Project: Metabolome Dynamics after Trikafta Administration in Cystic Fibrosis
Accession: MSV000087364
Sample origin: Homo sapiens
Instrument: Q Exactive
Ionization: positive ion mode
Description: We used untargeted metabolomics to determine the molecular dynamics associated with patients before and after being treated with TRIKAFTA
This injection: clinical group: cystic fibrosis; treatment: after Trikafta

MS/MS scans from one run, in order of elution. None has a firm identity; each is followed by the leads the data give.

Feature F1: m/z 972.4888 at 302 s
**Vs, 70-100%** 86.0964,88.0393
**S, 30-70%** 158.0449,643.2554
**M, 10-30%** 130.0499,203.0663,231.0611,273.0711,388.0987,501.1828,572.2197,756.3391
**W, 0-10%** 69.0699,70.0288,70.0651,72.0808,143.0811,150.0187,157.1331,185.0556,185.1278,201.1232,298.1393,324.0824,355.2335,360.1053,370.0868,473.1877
By mass alone: 158.0449 C6H8NO4+, 88.0393 C3H6NO2+, 86.0964 C5H12N+. Commonly read as 86.0964 (leucine or isoleucine immonium), though other structures fit.

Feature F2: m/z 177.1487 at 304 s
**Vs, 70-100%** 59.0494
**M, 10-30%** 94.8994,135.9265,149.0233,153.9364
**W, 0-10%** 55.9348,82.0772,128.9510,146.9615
Ion formula probably C9H21O3+. Confidence 0.53.

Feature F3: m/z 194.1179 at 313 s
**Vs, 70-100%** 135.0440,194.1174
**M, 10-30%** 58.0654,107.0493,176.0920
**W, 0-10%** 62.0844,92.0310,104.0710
Mass differences fit C3H9N to 135.0440. Fragments: 135.0440 C8H7O2+, 107.0493 C7H7O+, 104.0710 C4H10NO2+, 58.0654 C3H8N+. [M]+ of C11H16NO2; best candidate, uncertain: (4-carboxyphenyl)methyl-trimethylazanium, C[N+](C)(C)Cc1ccc(C(=O)O)cc1. Confidence 0.56.
Candidates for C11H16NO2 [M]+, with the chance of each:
  (4-carboxyphenyl)methyl-trimethylazanium, C[N+](C)(C)Cc1ccc(C(=O)O)cc1, p=56%
  (3-carboxyphenyl)methyl-trimethylazanium, C[N+](C)(C)Cc1cccc(C(=O)O)c1, p=6%
  none of these, p=38%

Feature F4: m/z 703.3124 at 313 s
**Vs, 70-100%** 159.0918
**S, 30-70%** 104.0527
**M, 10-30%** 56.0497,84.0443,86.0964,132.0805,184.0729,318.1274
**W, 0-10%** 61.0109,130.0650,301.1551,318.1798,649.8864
Ion C33H47N6O9S+, likely [M+H]+ of C33H46N6O9S; structure open. Class: Carboxylic acids and derivatives. Confidence 0.87.

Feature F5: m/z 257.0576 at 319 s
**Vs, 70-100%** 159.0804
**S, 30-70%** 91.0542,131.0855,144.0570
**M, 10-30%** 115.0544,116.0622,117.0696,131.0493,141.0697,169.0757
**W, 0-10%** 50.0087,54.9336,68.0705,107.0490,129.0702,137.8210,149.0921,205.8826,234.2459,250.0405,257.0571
Mass differences fit H3PO4 to 159.0804. Fragments: 159.0804 C11H11O+, 131.0855 C10H11+, 91.0542 C7H7+. Ion formula probably C11H14O5P+. Confidence 0.61.

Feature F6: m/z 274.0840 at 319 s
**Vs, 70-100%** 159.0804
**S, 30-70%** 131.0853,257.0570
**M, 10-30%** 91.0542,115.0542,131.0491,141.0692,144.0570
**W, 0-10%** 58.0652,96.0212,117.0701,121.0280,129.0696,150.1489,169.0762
Mass differences fit NH3 to 257.0570. Main product ions: 257.0570 C11H14O5P+, 141.0692 C11H9+, 131.0853 C10H11+, 131.0491 C9H7O+, 115.0542 C9H7+, 91.0542 C7H7+. Ion formula probably C11H17NO5P+. Confidence 0.63.

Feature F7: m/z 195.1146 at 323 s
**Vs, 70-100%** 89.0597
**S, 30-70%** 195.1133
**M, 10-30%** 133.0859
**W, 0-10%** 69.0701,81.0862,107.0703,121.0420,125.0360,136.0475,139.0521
Ion formula probably C8H20O3P+. This scan alone may not settle the call.

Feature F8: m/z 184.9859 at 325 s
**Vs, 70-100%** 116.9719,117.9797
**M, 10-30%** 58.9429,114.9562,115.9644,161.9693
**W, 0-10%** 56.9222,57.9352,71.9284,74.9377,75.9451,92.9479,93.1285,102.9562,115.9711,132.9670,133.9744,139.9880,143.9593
Reads as inorganic or metal-containing ion. Confidence 0.80.

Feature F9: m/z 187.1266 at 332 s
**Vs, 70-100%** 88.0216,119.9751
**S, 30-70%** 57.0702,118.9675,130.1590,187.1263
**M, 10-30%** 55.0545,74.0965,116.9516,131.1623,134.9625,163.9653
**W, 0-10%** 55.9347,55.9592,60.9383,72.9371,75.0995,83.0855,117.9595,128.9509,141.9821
Composition C9H19N2S+; not identified further. This scan alone may not settle the call.

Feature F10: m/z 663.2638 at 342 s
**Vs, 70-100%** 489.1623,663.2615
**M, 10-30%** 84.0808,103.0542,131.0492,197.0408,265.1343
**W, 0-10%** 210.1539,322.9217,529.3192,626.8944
By mass alone: 103.0542 C8H7+, 84.0808 C5H10N+. Commonly read as 84.0808 (lysine or pipecolate immonium), though other structures fit.

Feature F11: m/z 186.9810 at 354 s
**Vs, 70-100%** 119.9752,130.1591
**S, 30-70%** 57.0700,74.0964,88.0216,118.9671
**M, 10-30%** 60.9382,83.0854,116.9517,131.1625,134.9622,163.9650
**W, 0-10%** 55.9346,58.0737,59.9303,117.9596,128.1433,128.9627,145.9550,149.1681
Reads as inorganic or metal-containing ion. This scan alone may not settle the call. Confidence 0.78.

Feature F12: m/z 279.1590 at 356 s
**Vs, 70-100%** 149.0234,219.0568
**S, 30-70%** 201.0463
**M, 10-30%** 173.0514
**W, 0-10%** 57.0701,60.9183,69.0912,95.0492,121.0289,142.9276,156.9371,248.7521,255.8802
Tentatively Dibutyl phthalate, CCCCOC(=O)c1ccccc1C(=O)OCCCC or a related isomer (C16H22O4, [M+H]+).

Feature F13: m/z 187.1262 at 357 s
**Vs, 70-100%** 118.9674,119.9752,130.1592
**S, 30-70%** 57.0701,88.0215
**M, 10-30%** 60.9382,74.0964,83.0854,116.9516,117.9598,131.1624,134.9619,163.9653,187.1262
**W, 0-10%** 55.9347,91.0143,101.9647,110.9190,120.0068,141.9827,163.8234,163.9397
Ion formula probably C9H19N2S+. This spectrum alone may not be enough to confirm it.

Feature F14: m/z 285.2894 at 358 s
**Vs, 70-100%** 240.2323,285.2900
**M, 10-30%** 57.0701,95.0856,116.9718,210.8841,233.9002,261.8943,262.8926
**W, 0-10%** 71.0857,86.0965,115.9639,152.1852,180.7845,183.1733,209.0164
Mass differences fit C2H7N to 240.2323. Ion formula probably C17H37N2O+. Confidence 0.70.
Candidates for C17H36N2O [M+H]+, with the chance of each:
  N-[3-(Dimethylamino)propyl]dodecanamide, CCCCCCCCCCCC(=O)NCCCN(C)C, p=21%
  none of these, p=79%

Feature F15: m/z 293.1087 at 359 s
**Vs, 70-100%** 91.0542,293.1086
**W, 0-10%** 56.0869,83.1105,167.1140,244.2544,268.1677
Ion formula probably C19H18OP+. This scan alone may not settle the call.
